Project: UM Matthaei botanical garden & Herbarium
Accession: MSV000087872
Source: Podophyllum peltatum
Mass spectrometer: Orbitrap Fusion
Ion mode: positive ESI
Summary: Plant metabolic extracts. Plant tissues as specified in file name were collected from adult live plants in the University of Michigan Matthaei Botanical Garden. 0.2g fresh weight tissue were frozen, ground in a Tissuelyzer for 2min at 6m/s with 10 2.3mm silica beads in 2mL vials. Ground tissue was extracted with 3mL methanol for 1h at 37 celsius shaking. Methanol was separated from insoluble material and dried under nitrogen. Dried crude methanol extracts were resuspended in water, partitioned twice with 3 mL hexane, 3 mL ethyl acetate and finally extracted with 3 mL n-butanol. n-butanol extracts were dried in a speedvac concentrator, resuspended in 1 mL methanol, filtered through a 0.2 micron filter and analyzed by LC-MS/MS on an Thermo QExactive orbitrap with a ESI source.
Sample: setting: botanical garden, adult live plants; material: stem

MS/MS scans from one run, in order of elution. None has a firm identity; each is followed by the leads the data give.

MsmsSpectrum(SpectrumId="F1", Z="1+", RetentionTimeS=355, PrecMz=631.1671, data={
    56.0069: 2,
    97.0297: 3,
    109.0293: 3,
    115.9597: 3,
    127.0388: (5, "C6H7O3+"),
    153.0186: 4,
    231.1016: (8, "C14H15O3+"),
    257.9299: 3,
    313.1453: 3,
    334.9337: 3,
    334.9714: 12,
    351.0872: (13, "C20H15O6+"),
    383.1123: 100,
    456.4644: 3
})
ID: Tentative composition C28H32NaO15+. This scan alone may not settle the call. (p = 0.68)

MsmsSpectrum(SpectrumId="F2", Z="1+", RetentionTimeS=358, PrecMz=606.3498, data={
    62.0608: 43,
    228.1960: (7, "C13H26NO2+"),
    230.1771: 4,
    240.1967: (7, "C14H26NO2+"),
    279.2310: (4, "C18H31O2+"),
    322.2741: (100, "C20H36NO2+"),
    323.2583: (4, "C20H35O3+"),
    334.9988: 6,
    335.0369: 10,
    340.2845: (65, "C20H38NO3+"),
    358.2953: (40, "C20H40NO4+"),
    395.4320: 3,
    435.1752: 3,
    577.1845: 3
})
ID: Tentative composition C29H52NO12+. Another ion of the same compound would help confirm this. (p = 0.76)

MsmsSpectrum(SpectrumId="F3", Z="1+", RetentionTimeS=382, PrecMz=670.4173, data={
    85.0290: (9, "C4H5O2+"),
    85.1017: (8, "C6H13+"),
    135.0443: (12, "C8H7O2+"),
    137.0601: (8, "C8H9O2+"),
    145.0494: (10, "C6H9O4+"),
    271.1694: (14, "C18H23O2+"),
    273.2583: (17, "C20H33+"),
    287.1642: (9, "C18H23O3+"),
    335.0595: (17, "C12H15O11+"),
    335.0997: (12, "C16H17NO7+•"),
    409.3103: 13,
    427.3217: (59, "C28H43O3+"),
    455.3162: 100,
    473.3279: (8, "C29H45O5+")
})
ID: Tentative composition C35H60NO11+. (p = 0.60)

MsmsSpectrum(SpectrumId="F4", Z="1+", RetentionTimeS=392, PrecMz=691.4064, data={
    83.0862: (15, "C6H11+"),
    127.0392: (8, "C6H7O3+"),
    139.1480: (8, "C10H19+"),
    175.1111: (6, "C12H15O+"),
    267.1740: (8, "C19H23O+"),
    269.1884: 7,
    271.1690: (10, "C18H23O2+"),
    285.1849: (100, "C19H25O2+"),
    287.2006: (28, "C19H27O2+"),
    313.2159: (9, "C21H29O2+"),
    315.2333: (9, "C21H31O2+"),
    407.3312: (19, "C29H43O+"),
    425.3414: (76, "C29H45O2+"),
    443.3519: (8, "C29H47O3+")
})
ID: Tentative composition C38H59O11+. This scan alone may not settle the call. (p = 0.78)

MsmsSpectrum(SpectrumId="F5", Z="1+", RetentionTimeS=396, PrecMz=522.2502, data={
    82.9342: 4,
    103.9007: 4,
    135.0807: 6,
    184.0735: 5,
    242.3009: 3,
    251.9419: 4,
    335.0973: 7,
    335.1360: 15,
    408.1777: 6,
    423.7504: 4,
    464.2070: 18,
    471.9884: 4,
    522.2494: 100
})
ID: Formula candidates: C25H41NNaO7S+ (score 0.29, explains 60%). Low-mass fragments fit 135.0807 C9H11O+.

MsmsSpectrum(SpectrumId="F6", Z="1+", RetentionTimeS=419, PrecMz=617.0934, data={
    273.0393: (9, "C14H9O6+"),
    287.0551: (35, "C15H11O6+"),
    301.0346: (11, "C15H9O7+"),
    302.0423: (59, "C15H10O7+•"),
    303.0499: (100, "C15H11O7+"),
    315.0496: (67, "C16H11O7+"),
    316.0579: (98, "C16H12O7+•"),
    317.0652: (56, "C16H13O7+"),
    327.0522: 4,
    330.8810: 4,
    335.0495: 9,
    335.0893: 8,
    549.7700: 5,
    617.0928: (51, "C31H21O14+ precursor")
})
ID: Ion C31H21O14+, likely [M+H]+ of C31H20O14; structure open. (p = 0.87).
Chance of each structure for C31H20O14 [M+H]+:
  O=c1c(O)c(-c2ccc(O)c(OCOc3cc(-c4oc5cc(O)cc(O)c5c(=O)c4O)ccc3O)c2)oc2cc(O)cc(O)c12: 18%
  COc1cc(-c2oc3cc(O)cc(O)c3c(=O)c2O)ccc1OOc1ccc(-c2oc3cc(O)cc(O)c3c(=O)c2O)cc1O (in silico): 4%
  not listed: 78%

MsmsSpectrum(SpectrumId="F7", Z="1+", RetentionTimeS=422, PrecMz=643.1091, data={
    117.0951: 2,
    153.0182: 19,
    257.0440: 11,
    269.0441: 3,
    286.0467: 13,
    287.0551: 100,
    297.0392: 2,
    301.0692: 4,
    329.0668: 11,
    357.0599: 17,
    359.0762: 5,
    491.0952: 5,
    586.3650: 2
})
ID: Formula candidates: C33H23O14+ (score 0.53, explains 88%). Top candidate: [M+H]+ of C33H22O14. Assuming C33H23O14+: fragment formulas: 491.0952 C26H19O10+, 359.0762 C18H15O8+, 357.0599 C18H13O8+, 329.0668 C17H13O7+, 287.0551 C15H11O6+, 257.0440 C14H9O5+, 153.0182 C7H5O4+.

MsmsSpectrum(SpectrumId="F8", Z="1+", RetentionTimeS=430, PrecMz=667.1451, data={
    153.0183: (49, "C7H5O4+"),
    229.0860: (29, "C14H13O3+"),
    257.0447: (67, "C14H9O5+"),
    287.0549: (43, "C15H11O6+"),
    321.0760: (31, "C19H13O5+"),
    323.0917: (12, "C19H15O5+"),
    349.0714: (28, "C20H13O6+"),
    350.0785: (14, "C20H14O6+•"),
    351.0870: (53, "C20H15O6+"),
    353.1029: (13, "C20H17O6+"),
    363.0858: (11, "C21H15O6+"),
    381.0972: (100, "C21H17O7+"),
    383.1132: (22, "C21H19O7+"),
    515.1334: (18, "C29H23O9+")
})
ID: Tentative composition C36H27O13+. Another ion of the same compound would help confirm this. (p = 0.83)

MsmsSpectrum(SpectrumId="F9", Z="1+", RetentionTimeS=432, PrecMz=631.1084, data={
    257.0446: (21, "C14H9O5+"),
    285.0390: (4, "C15H9O6+"),
    286.0475: (22, "C15H10O6+•"),
    287.0551: (91, "C15H11O6+"),
    289.0708: (5, "C15H13O6+"),
    313.0345: 4,
    314.0421: 6,
    317.0657: (68, "C16H13O7+"),
    331.0454: (6, "C16H11O8+"),
    345.0606: (100, "C17H13O8+"),
    346.0685: (44, "C17H14O8+•"),
    347.0764: (26, "C17H15O8+"),
    357.0611: (4, "C18H13O8+"),
    631.1086: (22, "C32H23O14+ precursor")
})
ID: Ion C32H23O14+, likely [M+H]+ of C32H22O14; structure open. Class: Flavonoids. This scan alone may not settle the call. (p = 0.74)

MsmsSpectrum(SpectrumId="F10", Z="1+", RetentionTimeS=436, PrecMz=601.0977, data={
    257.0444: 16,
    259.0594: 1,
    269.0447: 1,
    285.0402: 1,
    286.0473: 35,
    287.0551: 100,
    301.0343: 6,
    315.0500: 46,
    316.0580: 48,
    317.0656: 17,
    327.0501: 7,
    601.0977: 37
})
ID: Formula candidates: C31H21O13+ (score 0.66, explains 100%); C26H26NaO13S+ (score 0.09, explains 100%). Assuming C31H21O13+: peaks explained: 327.0501 C17H11O7+, 317.0656 C16H13O7+, 315.0500 C16H11O7+, 301.0343 C15H9O7+, 287.0551 C15H11O6+, 257.0444 C14H9O5+.

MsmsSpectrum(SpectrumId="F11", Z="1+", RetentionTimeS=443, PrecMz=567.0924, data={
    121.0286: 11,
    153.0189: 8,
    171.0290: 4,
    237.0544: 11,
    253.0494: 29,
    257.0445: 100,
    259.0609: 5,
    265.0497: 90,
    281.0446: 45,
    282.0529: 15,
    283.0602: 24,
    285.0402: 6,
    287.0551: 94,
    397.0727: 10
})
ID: Formula candidates: C31H19O11+ (score 0.50, explains 97%). Top candidate: [M+H]+ of C31H18O11. Assuming C31H19O11+: peaks explained: 397.0727 C24H13O6+, 287.0551 C15H11O6+, 285.0402 C15H9O6+, 283.0602 C16H11O5+, 281.0446 C16H9O5+, 265.0497 C16H9O4+, 257.0445 C14H9O5+, 253.0494 C15H9O4+, 237.0544 C15H9O3+, 171.0290 C7H7O5+, 153.0189 C7H5O4+, 121.0286 C7H5O2+.

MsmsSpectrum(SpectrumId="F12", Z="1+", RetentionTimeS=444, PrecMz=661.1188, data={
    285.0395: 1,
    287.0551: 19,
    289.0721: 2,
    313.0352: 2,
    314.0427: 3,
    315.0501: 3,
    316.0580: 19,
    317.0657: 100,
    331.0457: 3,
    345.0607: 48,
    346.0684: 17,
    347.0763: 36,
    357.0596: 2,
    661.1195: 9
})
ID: Formula candidates: C33H25O15+ (score 0.88, explains 100%). Top candidate: [M+H]+ of C33H24O15. Assuming C33H25O15+: main product ions: 347.0763 C17H15O8+, 345.0607 C17H13O8+, 317.0657 C16H13O7+, 287.0551 C15H11O6+.

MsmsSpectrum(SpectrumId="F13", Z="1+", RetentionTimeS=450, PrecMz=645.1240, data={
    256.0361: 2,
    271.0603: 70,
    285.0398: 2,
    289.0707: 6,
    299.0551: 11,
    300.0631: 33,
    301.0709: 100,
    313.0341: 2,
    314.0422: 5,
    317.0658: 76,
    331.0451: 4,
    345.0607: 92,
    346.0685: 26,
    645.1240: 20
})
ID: Formula candidates: C33H25O14+ (score 0.63, explains 100%). Top candidate: [M+H]+ of C33H24O14. Assuming C33H25O14+: assigned ions: 345.0607 C17H13O8+, 331.0451 C16H11O8+, 317.0658 C16H13O7+, 301.0709 C16H13O6+, 299.0551 C16H11O6+, 289.0707 C15H13O6+, 271.0603 C15H11O5+.

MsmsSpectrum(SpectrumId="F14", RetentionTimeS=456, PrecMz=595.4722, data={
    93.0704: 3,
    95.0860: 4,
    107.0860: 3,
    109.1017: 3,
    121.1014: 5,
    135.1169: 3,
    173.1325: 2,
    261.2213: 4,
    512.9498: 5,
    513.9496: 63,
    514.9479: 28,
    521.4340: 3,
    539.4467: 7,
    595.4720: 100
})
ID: Composition C39H63O4+; not identified further. This scan alone may not settle the call.

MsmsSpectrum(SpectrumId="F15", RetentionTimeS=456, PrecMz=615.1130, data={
    257.0446: (7, "C14H9O5+"),
    273.0750: 2,
    286.0474: (25, "C15H10O6+•"),
    287.0552: (72, "C15H11O6+"),
    301.0709: (24, "C16H13O6+"),
    315.0499: (8, "C16H11O7+"),
    329.0656: (65, "C17H13O7+"),
    330.0735: (75, "C17H14O7+•"),
    331.0814: (18, "C17H15O7+"),
    336.2609: 2,
    341.0660: (4, "C18H13O7+"),
    596.4769: 2,
    597.4787: 2,
    615.1138: (100, "C32H23O13+ precursor")
})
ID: Tentative composition C32H23O13+. This scan alone may not settle the call. (p = 0.88).
Chance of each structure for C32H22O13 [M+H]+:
  COc1cc(O)c2c(=O)c(O)c(-c3ccc(Oc4ccc(-c5oc6cc(O)cc(O)c6c(=O)c5O)cc4OC)c(O)c3)oc2c1: 24%
  COc1c(-c2ccc(O)c(O)c2)oc2c(-c3c(-c4oc5cc(O)cc(O)c5c(=O)c4OC)ccc(O)c3O)c(O)ccc2c1=O (in silico): 3%
  not listed: 73%

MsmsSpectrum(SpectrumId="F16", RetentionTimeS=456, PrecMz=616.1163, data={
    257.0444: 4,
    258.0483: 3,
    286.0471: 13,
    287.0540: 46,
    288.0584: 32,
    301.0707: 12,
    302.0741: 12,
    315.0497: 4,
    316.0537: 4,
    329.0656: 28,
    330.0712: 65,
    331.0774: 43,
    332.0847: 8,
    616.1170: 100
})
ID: Tentative composition C32H23O13+. The selected precursor is its M+1 isotope peak. (p = 0.86)

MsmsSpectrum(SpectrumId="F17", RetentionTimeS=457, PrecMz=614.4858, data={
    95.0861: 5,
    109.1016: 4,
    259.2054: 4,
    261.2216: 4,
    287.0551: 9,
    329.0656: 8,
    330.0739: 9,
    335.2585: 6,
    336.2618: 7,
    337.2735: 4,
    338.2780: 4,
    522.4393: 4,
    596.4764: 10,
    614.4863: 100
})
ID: Composition C39H65O5+; not identified further. The selected precursor is its M+1 isotope peak.

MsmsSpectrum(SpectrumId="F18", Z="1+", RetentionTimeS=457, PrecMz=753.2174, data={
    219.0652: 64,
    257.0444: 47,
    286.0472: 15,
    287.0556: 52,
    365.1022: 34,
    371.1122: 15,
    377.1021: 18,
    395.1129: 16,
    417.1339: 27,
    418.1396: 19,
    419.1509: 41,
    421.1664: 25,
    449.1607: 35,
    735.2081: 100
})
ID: Formula candidates: C41H37O14+ (score 0.81, explains 100%). Top candidate: [M+H]+ of C41H36O14. Assuming C41H37O14+: main product ions: 735.2081 C41H35O13+, 449.1607 C26H25O7+, 421.1664 C25H25O6+, 419.1509 C25H23O6+, 417.1339 C25H21O6+, 395.1129 C22H19O7+, 377.1021 C22H17O6+, 371.1122 C20H19O7+, 365.1022 C21H17O6+, 287.0556 C15H11O6+, 257.0444 C14H9O5+, 219.0652 C12H11O4+. Losses from the precursor: H2O to 735.2081.

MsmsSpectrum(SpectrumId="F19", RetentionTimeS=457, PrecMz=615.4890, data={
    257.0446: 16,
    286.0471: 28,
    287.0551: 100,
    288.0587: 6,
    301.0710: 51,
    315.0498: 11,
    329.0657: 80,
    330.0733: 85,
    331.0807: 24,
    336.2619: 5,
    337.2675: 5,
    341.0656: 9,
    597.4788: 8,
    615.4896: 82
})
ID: Composition C39H65O5+; not identified further. The selected precursor is its M+2 isotope peak.

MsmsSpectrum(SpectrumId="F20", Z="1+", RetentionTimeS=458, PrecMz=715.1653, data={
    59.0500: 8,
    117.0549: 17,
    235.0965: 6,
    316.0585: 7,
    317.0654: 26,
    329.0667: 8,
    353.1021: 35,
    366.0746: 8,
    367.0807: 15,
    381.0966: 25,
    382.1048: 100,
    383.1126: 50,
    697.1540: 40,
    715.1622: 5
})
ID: Formula candidates: C37H31O15+ (score 0.72, explains 91%); C35H32NaO15+ (score 0.17, explains 95%). Top candidate: [M+H]+ of C37H30O15. Assuming C37H31O15+: peaks explained: 697.1540 C37H29O14+, 383.1126 C21H19O7+, 381.0966 C21H17O7+, 367.0807 C20H15O7+, 353.1021 C20H17O6+, 329.0667 C17H13O7+, 317.0654 C16H13O7+, 235.0965 C13H15O4+, 117.0549 C5H9O3+, 59.0500 C3H7O+. Losses from the precursor: H2O to 697.1540.

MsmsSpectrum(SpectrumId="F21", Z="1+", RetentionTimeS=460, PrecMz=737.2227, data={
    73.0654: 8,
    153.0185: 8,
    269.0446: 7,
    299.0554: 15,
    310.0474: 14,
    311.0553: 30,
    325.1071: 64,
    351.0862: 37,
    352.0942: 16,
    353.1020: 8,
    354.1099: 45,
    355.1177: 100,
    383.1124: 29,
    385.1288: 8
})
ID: Formula candidates: C41H37O13+ (score 0.50, explains 100%). Top candidate: [M+H]+ of C41H36O13. Assuming C41H37O13+: main product ions: 385.1288 C21H21O7+, 383.1124 C21H19O7+, 355.1177 C20H19O6+, 353.1020 C20H17O6+, 351.0862 C20H15O6+, 325.1071 C19H17O5+, 311.0553 C17H11O6+, 299.0554 C16H11O6+, 269.0446 C15H9O5+, 153.0185 C7H5O4+, 73.0654 C4H9O+.
